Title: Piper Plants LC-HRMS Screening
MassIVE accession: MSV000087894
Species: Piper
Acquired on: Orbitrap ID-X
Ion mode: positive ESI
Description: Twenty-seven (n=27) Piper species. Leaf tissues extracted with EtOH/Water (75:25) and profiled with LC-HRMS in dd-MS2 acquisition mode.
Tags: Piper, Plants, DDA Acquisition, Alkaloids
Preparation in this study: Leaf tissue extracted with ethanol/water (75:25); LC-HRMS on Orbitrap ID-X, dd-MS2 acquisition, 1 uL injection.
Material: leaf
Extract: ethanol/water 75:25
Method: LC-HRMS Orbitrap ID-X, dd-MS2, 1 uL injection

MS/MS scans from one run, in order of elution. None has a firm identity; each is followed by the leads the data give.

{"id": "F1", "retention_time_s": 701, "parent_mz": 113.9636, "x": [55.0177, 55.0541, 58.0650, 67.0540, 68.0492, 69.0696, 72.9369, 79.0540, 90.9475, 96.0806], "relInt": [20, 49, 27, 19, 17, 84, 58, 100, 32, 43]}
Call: No confident formula. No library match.

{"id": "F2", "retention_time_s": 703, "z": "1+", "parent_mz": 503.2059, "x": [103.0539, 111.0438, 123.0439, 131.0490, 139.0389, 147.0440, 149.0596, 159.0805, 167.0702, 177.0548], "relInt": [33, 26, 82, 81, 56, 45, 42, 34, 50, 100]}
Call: Low-mass fragments fit 167.0702 C9H11O3+, 139.0389 C7H7O3+, 123.0439 C7H7O2+, 111.0438 C6H7O2+, 103.0539 C8H7+. No confident formula. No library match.

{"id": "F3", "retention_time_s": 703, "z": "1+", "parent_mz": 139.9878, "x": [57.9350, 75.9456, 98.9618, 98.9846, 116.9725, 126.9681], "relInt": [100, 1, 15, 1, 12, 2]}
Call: Reads as inorganic or metal-containing ion.

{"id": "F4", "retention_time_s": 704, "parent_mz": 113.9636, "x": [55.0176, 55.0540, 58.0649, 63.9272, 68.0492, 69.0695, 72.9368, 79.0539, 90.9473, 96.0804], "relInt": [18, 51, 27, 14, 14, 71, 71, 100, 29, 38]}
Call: No confident formula. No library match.

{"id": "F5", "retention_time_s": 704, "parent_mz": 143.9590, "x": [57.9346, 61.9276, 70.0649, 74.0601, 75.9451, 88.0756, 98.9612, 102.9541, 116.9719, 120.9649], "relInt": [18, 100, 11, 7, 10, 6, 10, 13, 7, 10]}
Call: Reads as inorganic or metal-containing ion.

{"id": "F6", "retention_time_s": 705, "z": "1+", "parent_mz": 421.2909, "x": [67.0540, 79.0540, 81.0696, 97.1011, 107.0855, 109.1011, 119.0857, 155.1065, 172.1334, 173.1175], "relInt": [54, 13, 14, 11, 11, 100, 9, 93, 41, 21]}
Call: Low-mass fragments fit 155.1065 C9H15O2+, 119.0857 C9H11+, 109.1011 C8H13+, 107.0855 C8H11+, 97.1011 C7H13+, 81.0696 C6H9+, 79.0540 C6H7+, 67.0540 C5H7+. Ranked ion formulas (unconfirmed): C20H41N2O7+ (80% of fragment height). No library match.

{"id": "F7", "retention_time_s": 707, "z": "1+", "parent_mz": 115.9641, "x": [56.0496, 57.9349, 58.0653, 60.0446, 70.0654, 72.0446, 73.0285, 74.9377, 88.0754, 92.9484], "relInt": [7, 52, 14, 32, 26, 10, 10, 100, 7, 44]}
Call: Probably not a sample metabolite as such: nickel adduct ion, NiC2H4NO+.

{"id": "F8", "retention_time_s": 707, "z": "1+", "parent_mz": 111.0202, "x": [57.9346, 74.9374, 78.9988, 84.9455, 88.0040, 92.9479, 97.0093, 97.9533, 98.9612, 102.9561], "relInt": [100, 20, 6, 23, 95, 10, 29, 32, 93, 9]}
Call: Reads as inorganic or metal-containing ion.

{"id": "F9", "retention_time_s": 708, "z": "1+", "parent_mz": 383.1490, "x": [167.0855, 195.0804, 205.0648, 209.0598, 223.0756, 233.0601, 235.0758, 251.0704, 279.0655, 283.0971], "relInt": [14, 32, 12, 12, 41, 8, 10, 100, 26, 8], "label": ["C13H11+", "C14H11O+ (loss of C8H12O5)", "C15H9O+ (loss of C7H14O5)", "C14H9O2+ (loss of C8H14O4)", "C15H11O2+ (loss of C7H12O4)", "C16H9O2+ (loss of C6H14O4)", "", "C16H11O3+ (loss of C6H12O3)", "C17H11O4+ (loss of C5H12O2)", ""]}
Call: Likely formula C22H22O6 ([M+H]+, ion C22H23O6+).

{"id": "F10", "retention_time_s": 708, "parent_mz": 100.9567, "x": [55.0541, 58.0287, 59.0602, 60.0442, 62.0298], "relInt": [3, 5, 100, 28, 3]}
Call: No confident formula. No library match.

{"id": "F11", "retention_time_s": 709, "z": "1+", "parent_mz": 573.2453, "x": [81.0699, 95.0856, 171.0416, 186.0649, 217.0831, 261.1111, 319.0509, 319.0934, 334.1165, 573.2430], "relInt": [2, 2, 24, 34, 5, 2, 2, 35, 100, 14], "label": ["", "", "C9H8NaO2+", "C10H11NaO2+•", "C11H14NaO3+", "", "", "C18H16NaO4+", "C19H19NaO4+•", "C32H38NaO8+ (precursor)"]}
Call: Ion formula probably C32H38NaO8+.

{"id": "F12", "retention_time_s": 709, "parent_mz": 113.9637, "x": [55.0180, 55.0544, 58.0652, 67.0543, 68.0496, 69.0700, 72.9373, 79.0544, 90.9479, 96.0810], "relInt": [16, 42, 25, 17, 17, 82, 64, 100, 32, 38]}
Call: No confident formula. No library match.

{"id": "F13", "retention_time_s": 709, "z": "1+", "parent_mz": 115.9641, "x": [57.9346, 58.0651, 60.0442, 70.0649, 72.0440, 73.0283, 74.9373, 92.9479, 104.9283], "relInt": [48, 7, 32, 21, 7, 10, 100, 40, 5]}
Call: Probably not a sample metabolite as such: nickel adduct ion, NiC2H4NO+.

{"id": "F14", "retention_time_s": 710, "parent_mz": 114.0913, "x": [55.0177, 55.0541, 58.0650, 63.9272, 69.0696, 72.9369, 79.0540, 90.9475, 96.0806, 114.0912], "relInt": [15, 38, 20, 14, 59, 58, 86, 27, 30, 100], "label": ["C3H3O+ (loss of C3H9N)", "C4H7+ (loss of C2H5NO)", "C3H8N+ (loss of C3H4O)", "", "C5H9+ (loss of CH3NO)", "", "C6H7+ (loss of H2O + NH3)", "", "C6H10N+ (loss of H2O)", "C6H12NO+ (precursor)"]}
Call: Likely formula C6H11NO ([M+H]+, ion C6H12NO+).
Structure candidates, most likely first: Caprolactam, OC1=NCCCCC1 as [M+H]+ 12%; Aminocaproic acid, NCCCCCC(=O)O as [M+H-H2O]+ 4%; Leucine, CC(C)CC(N)C(=O)O as [M+H-H2O]+ 4%; 3-iminohexan-2-one, CCCC(=N)C(C)=O as [M+H]+ 3%; something else 77%

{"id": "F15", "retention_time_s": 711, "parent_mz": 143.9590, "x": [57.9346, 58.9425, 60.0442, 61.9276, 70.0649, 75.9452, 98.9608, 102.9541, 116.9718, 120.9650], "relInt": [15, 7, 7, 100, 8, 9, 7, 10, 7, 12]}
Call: Reads as inorganic or metal-containing ion.

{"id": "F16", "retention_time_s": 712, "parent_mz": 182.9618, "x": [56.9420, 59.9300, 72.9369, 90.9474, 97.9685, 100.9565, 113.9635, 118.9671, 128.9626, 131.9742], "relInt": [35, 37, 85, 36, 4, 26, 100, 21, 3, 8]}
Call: Reads as inorganic or metal-containing ion.

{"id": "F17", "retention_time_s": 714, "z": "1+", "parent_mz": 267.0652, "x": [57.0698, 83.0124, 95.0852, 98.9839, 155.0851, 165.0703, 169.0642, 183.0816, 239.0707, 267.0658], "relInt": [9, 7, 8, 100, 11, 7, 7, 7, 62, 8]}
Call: Ion formula probably C16H11O4+. Much of the strong signal is not assigned to this ion.

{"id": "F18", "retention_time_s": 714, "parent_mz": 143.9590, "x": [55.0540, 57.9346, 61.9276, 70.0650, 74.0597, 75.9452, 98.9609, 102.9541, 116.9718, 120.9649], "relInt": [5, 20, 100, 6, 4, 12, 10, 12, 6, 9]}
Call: Reads as inorganic or metal-containing ion.

{"id": "F19", "retention_time_s": 716, "z": "1+", "parent_mz": 617.2715, "x": [186.0647, 215.0676, 217.0828, 223.9030, 334.1179, 363.1195, 378.1434, 396.1539, 419.1699, 617.2714], "relInt": [23, 26, 5, 2, 4, 48, 100, 2, 5, 22], "label": ["C10H11NaO2+•", "C11H12NaO3+", "C11H14NaO3+", "", "", "C20H20NaO5+", "C21H23NaO5+•", "", "C22H27O8+ (loss of C12H15NaO)", "C34H42NaO9+ (precursor)"]}
Call: Likely formula C34H42O9 ([M+Na]+, ion C34H42NaO9+).

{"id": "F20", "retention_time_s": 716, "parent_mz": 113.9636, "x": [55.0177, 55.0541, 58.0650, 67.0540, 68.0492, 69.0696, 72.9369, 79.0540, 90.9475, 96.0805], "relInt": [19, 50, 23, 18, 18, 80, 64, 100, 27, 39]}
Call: No confident formula. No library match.

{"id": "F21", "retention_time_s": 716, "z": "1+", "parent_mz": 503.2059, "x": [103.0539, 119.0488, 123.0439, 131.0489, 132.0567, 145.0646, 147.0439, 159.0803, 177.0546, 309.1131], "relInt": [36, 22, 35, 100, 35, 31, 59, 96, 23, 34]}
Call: Low-mass fragments fit 123.0439 C7H7O2+, 103.0539 C8H7+. No confident formula. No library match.

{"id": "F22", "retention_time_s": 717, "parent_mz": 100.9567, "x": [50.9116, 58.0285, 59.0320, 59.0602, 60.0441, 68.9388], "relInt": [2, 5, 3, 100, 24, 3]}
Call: No confident formula. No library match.

{"id": "F23", "retention_time_s": 717, "z": "1+", "parent_mz": 531.2008, "x": [123.0439, 131.0491, 147.0441, 149.0593, 161.0594, 177.0548, 201.0910, 205.0859, 265.0870, 293.0818], "relInt": [14, 11, 11, 12, 21, 100, 24, 36, 22, 17], "label": ["C7H7O2+", "C9H7O+", "C9H7O2+", "C9H9O2+", "C10H9O2+", "C10H9O3+", "C13H13O2+", "C12H13O3+", "", ""]}
Call: Ion formula probably C31H31O8+.

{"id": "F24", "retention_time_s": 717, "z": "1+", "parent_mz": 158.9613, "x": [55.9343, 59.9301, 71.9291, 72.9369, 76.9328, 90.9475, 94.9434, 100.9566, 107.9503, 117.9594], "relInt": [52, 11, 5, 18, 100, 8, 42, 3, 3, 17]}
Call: Reads as inorganic or metal-containing ion.

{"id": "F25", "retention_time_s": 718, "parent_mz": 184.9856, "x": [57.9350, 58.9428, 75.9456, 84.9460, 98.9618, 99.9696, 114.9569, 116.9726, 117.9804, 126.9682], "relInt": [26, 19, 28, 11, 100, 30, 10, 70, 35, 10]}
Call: Reads as inorganic or metal-containing ion.

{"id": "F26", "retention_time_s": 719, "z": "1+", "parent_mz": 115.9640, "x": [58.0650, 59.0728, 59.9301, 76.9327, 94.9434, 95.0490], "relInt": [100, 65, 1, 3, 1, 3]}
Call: Probably not a sample metabolite as such: nickel adduct ion, NiC2H4NO+. A better scan would help confirm this.

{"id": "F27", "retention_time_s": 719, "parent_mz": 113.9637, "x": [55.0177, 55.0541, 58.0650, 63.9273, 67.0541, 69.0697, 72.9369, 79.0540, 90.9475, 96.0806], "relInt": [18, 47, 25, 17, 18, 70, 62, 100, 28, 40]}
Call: No confident formula. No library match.

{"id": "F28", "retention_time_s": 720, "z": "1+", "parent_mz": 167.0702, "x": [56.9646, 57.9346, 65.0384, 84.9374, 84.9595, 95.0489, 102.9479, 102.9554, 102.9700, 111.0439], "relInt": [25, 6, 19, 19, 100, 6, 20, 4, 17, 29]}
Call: Composition C9H11O3+; not identified further. This ion alone may not settle the call. Much of the strong signal is not assigned to this ion.

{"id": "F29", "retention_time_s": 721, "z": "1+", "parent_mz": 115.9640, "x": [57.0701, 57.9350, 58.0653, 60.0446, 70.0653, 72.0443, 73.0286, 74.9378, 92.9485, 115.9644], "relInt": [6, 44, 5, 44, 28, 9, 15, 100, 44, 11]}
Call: Probably not a sample metabolite as such: nickel adduct ion, NiC2H4NO+.

{"id": "F30", "retention_time_s": 723, "z": "1+", "parent_mz": 443.1489, "x": [147.0438, 159.0439, 159.0805, 201.0546, 225.0919, 267.1025, 343.0599, 360.0634, 383.0930, 402.1110], "relInt": [31, 46, 22, 100, 30, 21, 24, 28, 35, 70], "label": ["C9H7O2+", "C10H7O2+", "C11H11O+", "C12H9O3+", "", "", "C21H11O5+ (loss of C6H12O)", "", "", ""]}
Call: Likely formula C27H22O6 ([M+H]+, ion C27H23O6+).
Structure candidates for C27H22O6 [M+H]+, most likely first: Mulberrofuran H, CC12C=C(c3c(O)cc(-c4cc5ccc(O)cc5o4)cc3O)CC(C1)c1ccc(O)cc1O2 13%; something else 87%
